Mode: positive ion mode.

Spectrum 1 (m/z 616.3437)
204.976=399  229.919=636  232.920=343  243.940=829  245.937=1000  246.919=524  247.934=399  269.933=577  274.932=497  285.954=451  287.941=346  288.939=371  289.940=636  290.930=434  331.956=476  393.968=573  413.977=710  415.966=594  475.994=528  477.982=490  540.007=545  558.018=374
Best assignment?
Tentative composition C27H55NO12P+. This scan alone may not settle the call. Much of the strong signal is not assigned to this ion. Elutes at 5.5 min.

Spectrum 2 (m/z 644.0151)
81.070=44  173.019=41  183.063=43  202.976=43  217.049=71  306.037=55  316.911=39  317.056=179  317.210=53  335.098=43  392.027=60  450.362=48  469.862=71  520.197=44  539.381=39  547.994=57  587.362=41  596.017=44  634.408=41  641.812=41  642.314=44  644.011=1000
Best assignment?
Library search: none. No formula scored well. Small ions: 81.070 C6H9+. Elutes at 5.6 min.

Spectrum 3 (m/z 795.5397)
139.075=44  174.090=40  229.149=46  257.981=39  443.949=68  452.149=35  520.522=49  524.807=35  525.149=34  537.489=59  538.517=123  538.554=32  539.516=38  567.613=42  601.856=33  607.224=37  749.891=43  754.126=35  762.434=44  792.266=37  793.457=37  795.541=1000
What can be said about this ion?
Tentative composition C39H80NaO14+. This ion alone may not settle the call. Elutes at 5.7 min.

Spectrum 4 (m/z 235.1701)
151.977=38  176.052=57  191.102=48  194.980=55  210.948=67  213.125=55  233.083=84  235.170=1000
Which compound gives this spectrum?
Tentative composition C15H23O2+. This scan alone may not settle the call. Elutes at 5.8 min.

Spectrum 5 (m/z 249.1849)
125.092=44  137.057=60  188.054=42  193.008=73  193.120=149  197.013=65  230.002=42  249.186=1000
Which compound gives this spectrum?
Tentative composition C16H25O2+. This scan alone may not settle the call. Elutes at 5.8 min.

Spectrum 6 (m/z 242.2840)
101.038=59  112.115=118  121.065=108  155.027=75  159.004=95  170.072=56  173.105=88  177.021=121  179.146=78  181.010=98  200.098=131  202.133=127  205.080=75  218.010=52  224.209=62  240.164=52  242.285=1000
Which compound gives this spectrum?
Tentative composition C16H36N+. Elutes at 5.9 min.

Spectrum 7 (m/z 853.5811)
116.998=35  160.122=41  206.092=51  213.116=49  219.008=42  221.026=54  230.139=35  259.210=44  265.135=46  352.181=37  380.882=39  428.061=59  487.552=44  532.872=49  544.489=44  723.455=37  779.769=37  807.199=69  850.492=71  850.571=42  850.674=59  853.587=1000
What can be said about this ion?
Tentative composition C42H86NaO15+. This ion alone may not settle the call. Elutes at 6.0 min.

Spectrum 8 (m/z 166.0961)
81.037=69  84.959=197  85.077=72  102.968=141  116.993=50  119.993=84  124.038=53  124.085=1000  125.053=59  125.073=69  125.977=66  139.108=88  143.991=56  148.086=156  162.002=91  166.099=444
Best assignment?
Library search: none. No formula scored well. Losses from the precursor: H2O to 148.086, C2H2O to 124.085. Small ions: 85.077 C4H9N2+. Elutes at 6.0 min.

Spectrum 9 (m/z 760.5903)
86.097=103(C5H12N+)  125.000=96(C2H6O4P+)  131.089=76  145.002=66  160.904=83  178.013=106  184.074=1000(C5H15NO4P+)  185.162=80  393.108=70  395.014=66  402.179=70  440.350=70(C22H51NO5P+)  488.162=123  547.033=63  608.076=66  629.678=66  695.006=93  717.410=66  757.596=73  758.499=100  758.551=103  760.598=189
What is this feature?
Probably PC 34:1, C42H82NO8P, as [M+H]+. (p = 0.74). Elutes at 6.0 min.

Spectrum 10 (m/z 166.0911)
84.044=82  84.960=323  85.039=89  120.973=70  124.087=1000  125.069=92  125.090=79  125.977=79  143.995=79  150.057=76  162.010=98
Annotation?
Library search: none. No formula scored well. Elutes at 6.0 min.

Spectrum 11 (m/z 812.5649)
97.101=46(C7H13+)  184.072=115(C5H15NO4P+)  185.066=49(C5H13O7+)  214.046=49  242.904=46  264.275=77  265.255=55  322.306=93  326.295=68  340.991=46  370.843=46  427.854=46  482.046=60  528.319=55  534.541=95  534.875=49  552.535=1000(C35H70NO3+)  553.534=223(C39H69O+)  554.548=181(C35H72NO3+)  603.122=49  624.253=51  809.131=60
Identity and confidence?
Tentatively the lipid PI-Cer 35:0;O3 (C41H82NO12P, [M+H]+). (p = 0.57). Elutes at 6.0 min.

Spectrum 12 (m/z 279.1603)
83.086=92(C6H11+)  95.080=115  99.081=108(C6H11O+)  135.118=157(C10H15+)  137.132=72(C10H17+)  146.002=102  149.022=1000(C8H5O3+)  152.009=79  161.096=79(C11H13O+)  164.062=75  167.035=118(C8H7O4+)  175.046=85  178.077=66  204.042=75  217.006=72  218.055=102  219.042=75  233.074=118  250.118=131  254.961=69  258.192=95  262.051=98
What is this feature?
Likely formula C16H22O4 ([M+H]+, ion C16H23O4+). Class: Benzene and substituted derivatives. (p = 0.86). Elutes at 6.1 min.

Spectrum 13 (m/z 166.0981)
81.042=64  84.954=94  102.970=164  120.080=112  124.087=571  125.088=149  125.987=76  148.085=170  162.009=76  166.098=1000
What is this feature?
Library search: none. Tentative formulas, best first: C8H12N3O+ (32% of fragment height). Losses from the precursor: C2H2O to 124.087. Elutes at 6.2 min.

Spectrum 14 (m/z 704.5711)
98.984=47(H4O4P+)  125.062=58  184.026=73  184.073=1000(C5H15NO4P+)  187.772=42  224.079=63(C6H15N3O4P+)  251.234=42  318.997=46  332.186=41  373.939=44  381.164=66  426.180=49  563.537=49(C37H71O3+)  565.501=47  643.995=41
Annotation?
Tentatively the lipid SM 33:2;O2 (C38H75N2O6P, [M+NH4]+). (p = 0.57). Elutes at 6.3 min.

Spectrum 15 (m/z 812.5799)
184.073=246(C5H15NO4P+)  207.083=61  244.910=57  252.265=75  257.183=57  264.267=174(C18H34N+)  266.284=87(C18H36N+)  284.297=67  286.990=59  308.296=117(C20H38NO+)  326.304=81(C20H40NO2+)  534.530=91  543.665=77  551.519=71(C39H67O+)  552.542=1000  553.540=465  554.536=139  555.530=67  631.619=63  793.681=97  810.565=83  812.571=59
What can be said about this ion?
Tentative composition C45H83NO9P+. Elutes at 6.3 min.

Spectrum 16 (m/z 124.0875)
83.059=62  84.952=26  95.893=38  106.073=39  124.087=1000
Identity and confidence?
Tentative composition C6H10N3+. Elutes at 6.3 min.

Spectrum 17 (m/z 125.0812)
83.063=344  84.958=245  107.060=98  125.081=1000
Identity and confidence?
Tentative composition C5H9N4+. This scan alone may not settle the call. Elutes at 6.3 min.

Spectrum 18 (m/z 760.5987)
85.102=51(C6H13+)  184.074=1000(C5H15NO4P+)  185.080=47  220.937=47  240.985=49  278.074=43  314.273=70  328.170=45  392.894=47  402.853=43  442.210=51  520.184=68  564.437=45(C30H63NO6P+)  602.173=62  638.150=68  649.315=41  724.542=43  757.378=49  757.840=45  758.550=62
What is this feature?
Tentatively the lipid SM 36:3;O3 (C41H79N2O7P, [M+NH4]+). (p = 0.57). Elutes at 6.3 min.

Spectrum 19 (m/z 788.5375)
87.045=167(C4H7O2+)  153.158=49  168.038=192  184.073=1000(C5H15NO4P+)  185.077=71  210.963=42(C4H4O8P+)  243.072=49  327.193=56(C14H32O6P+)  463.166=45  554.515=57(C34H68NO4+)  605.622=49  747.478=93  748.497=49  786.602=256  788.541=281(C42H79NO10P+ precursor)
Best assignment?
Tentative composition C42H79NO10P+. This scan alone may not settle the call. (p = 0.75). Elutes at 6.6 min.

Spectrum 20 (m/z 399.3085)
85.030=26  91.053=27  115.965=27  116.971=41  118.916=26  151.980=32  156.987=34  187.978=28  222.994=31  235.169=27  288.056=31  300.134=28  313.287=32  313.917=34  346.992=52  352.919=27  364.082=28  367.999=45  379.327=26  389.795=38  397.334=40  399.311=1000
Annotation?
Composition C21H44NaO5+; not identified further. This ion alone may not settle the call. Elutes at 6.6 min.

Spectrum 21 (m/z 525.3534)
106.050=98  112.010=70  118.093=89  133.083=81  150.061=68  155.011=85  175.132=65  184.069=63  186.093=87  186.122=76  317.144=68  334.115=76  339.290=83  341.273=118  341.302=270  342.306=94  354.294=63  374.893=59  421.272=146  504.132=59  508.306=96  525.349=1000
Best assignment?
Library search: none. No formula scored well. Small ions: 106.050 C3H8NO3+. Elutes at 6.7 min.

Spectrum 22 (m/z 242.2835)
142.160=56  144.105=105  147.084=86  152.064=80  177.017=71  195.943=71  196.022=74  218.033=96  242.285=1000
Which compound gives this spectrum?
Tentative composition C16H36N+. Elutes at 6.7 min.

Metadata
Acquired on: impact
Study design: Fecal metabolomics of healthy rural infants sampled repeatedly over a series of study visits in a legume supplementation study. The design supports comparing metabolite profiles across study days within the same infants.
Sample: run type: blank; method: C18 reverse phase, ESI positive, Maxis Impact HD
Study: Malawi Legume Study
Repository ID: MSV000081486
